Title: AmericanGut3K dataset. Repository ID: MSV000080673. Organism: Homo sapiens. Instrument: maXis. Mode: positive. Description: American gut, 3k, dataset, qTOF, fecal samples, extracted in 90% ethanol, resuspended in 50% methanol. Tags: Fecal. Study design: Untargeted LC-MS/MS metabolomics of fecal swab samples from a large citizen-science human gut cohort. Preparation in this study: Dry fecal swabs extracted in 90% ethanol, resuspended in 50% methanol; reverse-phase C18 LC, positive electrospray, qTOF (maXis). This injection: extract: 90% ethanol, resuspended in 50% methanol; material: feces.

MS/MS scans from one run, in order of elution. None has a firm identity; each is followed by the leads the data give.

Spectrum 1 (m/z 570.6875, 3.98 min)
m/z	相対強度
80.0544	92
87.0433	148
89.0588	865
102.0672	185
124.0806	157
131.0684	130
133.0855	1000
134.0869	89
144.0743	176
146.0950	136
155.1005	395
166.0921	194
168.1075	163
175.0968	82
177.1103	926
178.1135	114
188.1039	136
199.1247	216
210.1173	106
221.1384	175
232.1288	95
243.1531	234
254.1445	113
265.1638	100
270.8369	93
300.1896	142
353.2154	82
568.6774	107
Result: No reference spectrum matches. Formula: undetermined. Small ions: 89.0588 C4H9O2+, 87.0433 C4H7O2+. Commonly read as 89.0588 (polyethylene glycol unit), though other structures fit.

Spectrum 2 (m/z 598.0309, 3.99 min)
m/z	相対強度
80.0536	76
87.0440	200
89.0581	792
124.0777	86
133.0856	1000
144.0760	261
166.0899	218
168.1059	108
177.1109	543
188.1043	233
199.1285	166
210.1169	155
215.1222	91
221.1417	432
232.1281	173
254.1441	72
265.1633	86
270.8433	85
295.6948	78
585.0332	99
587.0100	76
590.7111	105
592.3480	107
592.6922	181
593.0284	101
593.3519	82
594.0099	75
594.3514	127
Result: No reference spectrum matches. Formula: undetermined. Small ions: 144.0760 C5H10N3O2+, 87.0440 C4H7O2+.

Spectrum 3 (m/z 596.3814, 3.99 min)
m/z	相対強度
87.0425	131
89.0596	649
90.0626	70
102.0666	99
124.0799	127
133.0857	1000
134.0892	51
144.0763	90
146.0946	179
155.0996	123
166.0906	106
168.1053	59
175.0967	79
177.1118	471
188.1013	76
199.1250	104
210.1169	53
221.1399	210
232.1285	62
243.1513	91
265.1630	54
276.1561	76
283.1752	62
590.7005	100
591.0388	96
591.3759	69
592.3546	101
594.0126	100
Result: Tentative composition C32H54NO9+. This ion alone may not settle the call. (p = 0.50).
Assigned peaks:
  175.0967: C8H15O4+
  265.1630: C12H25O6+
  283.1752: C12H27O7+

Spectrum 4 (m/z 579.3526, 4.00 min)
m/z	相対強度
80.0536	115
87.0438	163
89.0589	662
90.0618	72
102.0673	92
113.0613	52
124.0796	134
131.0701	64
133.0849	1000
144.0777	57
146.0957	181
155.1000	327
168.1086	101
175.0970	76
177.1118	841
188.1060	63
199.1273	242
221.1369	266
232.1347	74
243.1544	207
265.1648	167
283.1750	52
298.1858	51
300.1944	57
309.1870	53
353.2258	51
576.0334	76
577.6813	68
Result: Tentative composition C32H51O9+. This scan alone may not settle the call. (p = 0.82).
Assigned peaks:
  87.0438: C4H7O2+
  131.0701: C6H11O3+
  175.0970: C8H15O4+
  265.1648: C12H25O6+
  283.1750: C12H27O7+

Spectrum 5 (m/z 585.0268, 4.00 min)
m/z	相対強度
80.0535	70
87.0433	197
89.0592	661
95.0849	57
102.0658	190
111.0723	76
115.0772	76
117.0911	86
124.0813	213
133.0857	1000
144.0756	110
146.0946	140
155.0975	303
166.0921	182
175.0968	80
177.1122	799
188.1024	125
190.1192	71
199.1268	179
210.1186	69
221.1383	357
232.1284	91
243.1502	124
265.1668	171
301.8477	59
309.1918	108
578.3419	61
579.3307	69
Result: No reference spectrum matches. Formula: undetermined. Small ions: 144.0756 C5H10N3O2+, 117.0911 C6H13O2+, 95.0849 C7H11+, 89.0592 C4H9O2+, 87.0433 C4H7O2+. Commonly read as 89.0592 (polyethylene glycol unit), though other structures fit.

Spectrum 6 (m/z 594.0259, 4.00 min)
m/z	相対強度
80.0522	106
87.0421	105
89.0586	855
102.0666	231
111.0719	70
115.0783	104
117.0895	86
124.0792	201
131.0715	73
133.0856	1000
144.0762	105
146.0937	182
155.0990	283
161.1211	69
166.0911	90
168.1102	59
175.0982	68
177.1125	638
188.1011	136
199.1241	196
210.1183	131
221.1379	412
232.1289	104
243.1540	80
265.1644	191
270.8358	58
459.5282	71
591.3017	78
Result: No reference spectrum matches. Formula: undetermined. Small ions: 144.0762 C5H10N3O2+, 89.0586 C4H9O2+. Commonly read as 89.0586 (polyethylene glycol unit), though other structures fit.

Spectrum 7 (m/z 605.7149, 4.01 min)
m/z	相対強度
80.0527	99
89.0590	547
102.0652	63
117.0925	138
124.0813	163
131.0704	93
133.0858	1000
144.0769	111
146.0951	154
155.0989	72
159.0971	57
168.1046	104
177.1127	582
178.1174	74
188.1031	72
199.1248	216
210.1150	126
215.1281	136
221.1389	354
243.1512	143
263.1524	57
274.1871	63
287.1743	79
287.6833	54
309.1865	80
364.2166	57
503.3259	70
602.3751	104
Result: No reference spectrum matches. Formula: undetermined. Small ions: 131.0704 C6H11O3+, 102.0652 C3H8N3O+, 89.0590 C4H9O2+. Commonly read as 89.0590 (polyethylene glycol unit), though other structures fit.

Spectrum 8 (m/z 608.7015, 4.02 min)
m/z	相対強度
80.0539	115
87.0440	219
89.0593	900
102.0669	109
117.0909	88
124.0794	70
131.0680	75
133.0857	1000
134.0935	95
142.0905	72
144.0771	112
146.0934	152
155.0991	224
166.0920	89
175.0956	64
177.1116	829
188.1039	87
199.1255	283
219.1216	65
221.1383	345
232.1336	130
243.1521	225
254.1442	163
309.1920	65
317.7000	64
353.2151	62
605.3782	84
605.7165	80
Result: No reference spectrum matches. Formula: undetermined. Small ions: 89.0593 C4H9O2+, 87.0440 C4H7O2+. Commonly read as 89.0593 (polyethylene glycol unit), though other structures fit.

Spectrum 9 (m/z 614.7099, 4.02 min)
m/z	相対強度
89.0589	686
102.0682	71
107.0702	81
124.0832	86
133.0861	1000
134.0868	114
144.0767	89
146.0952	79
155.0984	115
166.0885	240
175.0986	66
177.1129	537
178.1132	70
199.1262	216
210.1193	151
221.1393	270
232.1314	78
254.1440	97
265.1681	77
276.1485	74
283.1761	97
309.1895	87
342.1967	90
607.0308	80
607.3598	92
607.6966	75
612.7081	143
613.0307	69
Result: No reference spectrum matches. Formula: undetermined. Small ions: 133.0861 C6H13O3+, 107.0702 C4H11O3+, 89.0589 C4H9O2+. Commonly read as 133.0861 (polyethylene glycol unit), 89.0589 (polyethylene glycol unit), though other structures fit.

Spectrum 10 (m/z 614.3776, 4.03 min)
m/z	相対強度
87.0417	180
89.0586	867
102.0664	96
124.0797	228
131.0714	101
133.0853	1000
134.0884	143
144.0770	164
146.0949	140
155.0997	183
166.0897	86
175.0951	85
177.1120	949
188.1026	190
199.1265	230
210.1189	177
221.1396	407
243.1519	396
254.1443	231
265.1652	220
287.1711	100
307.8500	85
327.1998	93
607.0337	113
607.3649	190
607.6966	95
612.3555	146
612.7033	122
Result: Tentative composition C32H57NO8P+. This scan alone may not settle the call. (p = 0.66).
Assigned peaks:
  175.0951: C8H15O4+

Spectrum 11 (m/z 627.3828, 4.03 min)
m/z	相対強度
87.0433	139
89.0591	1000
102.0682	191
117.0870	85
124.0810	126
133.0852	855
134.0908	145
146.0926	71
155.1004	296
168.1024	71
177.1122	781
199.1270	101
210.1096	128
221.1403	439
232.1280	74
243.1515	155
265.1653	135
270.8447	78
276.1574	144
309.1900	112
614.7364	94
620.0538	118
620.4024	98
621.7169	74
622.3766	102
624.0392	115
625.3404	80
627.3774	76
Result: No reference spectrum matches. Formula: undetermined. Small ions: 168.1024 C9H14NO2+, 89.0591 C4H9O2+, 87.0433 C4H7O2+. Commonly read as 89.0591 (polyethylene glycol unit), though other structures fit.

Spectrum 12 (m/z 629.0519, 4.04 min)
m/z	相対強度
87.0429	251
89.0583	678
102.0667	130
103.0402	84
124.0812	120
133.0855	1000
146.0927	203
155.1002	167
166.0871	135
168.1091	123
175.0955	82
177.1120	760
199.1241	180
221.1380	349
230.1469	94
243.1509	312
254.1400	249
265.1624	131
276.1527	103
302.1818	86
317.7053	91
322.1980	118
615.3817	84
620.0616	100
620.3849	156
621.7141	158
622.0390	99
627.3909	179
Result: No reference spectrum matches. Formula: undetermined. Small ions: 87.0429 C4H7O2+.

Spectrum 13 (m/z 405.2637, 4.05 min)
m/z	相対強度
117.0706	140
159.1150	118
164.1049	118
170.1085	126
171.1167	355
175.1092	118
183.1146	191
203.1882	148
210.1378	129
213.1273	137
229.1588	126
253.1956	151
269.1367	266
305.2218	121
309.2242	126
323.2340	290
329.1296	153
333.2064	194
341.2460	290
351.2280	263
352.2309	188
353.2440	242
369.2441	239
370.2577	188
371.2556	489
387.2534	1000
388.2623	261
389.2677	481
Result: Ion C24H37O5+, likely [M+H]+ of C24H36O5; structure open.

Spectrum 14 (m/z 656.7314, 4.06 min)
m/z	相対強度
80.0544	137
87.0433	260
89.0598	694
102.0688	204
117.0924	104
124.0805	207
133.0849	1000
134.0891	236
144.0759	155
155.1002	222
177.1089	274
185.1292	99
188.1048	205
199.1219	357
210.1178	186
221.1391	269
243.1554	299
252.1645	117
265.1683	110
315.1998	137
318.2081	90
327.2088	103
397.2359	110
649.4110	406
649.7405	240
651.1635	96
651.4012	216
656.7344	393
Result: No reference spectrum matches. Formula: undetermined. Small ions: 144.0759 C5H10N3O2+, 89.0598 C4H9O2+, 87.0433 C4H7O2+. Commonly read as 89.0598 (polyethylene glycol unit), though other structures fit.

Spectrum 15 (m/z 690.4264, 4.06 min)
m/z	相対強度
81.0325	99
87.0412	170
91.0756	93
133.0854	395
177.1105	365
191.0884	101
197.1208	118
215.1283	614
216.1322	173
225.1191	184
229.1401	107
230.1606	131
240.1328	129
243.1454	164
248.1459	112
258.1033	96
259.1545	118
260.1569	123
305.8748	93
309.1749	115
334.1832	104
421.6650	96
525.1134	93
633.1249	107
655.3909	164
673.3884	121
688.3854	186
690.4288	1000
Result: The ion is C31H64NO15+. This scan alone may not settle the call.

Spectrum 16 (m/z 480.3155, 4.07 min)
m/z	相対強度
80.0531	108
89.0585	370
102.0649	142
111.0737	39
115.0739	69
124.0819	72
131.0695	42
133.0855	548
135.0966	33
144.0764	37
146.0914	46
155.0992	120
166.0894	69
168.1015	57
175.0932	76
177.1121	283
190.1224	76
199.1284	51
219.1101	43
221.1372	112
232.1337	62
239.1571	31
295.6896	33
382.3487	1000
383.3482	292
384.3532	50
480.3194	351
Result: Tentative composition C27H46NO4S+. This scan alone may not settle the call.

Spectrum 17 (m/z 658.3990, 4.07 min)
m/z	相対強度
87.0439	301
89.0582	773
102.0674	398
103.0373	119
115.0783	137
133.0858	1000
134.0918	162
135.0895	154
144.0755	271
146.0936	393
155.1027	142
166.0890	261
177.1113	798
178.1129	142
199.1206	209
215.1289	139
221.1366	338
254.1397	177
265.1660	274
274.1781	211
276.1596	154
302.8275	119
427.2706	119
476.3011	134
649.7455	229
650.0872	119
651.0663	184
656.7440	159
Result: Tentative composition C30H60NO14+. This scan alone may not settle the call. (p = 0.81).
Assigned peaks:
  87.0439: C4H7O2+
  133.0858: C6H13O3+
  215.1289: C14H17NO+•
  221.1366: C10H21O5+
  254.1397: C13H20NO4+
  265.1660: C15H23NO3+•
  274.1781: C17H24NO2+
  276.1596: C16H22NO3+

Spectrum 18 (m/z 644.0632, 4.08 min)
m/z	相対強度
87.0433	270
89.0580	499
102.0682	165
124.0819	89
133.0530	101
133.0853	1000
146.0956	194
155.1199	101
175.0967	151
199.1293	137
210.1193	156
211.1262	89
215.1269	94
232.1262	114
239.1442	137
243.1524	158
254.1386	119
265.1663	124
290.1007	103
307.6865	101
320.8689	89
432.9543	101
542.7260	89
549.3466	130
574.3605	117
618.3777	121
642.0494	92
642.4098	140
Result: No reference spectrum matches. Formula: undetermined. Small ions: 146.0956 C10H12N+, 87.0433 C4H7O2+.

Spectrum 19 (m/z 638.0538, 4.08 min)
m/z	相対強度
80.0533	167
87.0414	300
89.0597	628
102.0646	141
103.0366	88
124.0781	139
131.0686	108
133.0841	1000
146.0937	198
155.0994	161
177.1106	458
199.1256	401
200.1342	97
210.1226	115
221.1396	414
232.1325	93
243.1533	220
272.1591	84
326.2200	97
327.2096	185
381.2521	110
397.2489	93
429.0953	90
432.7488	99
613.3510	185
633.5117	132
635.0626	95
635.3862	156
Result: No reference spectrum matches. Formula: undetermined. Small ions: 89.0597 C4H9O2+. Commonly read as 89.0597 (polyethylene glycol unit), though other structures fit.
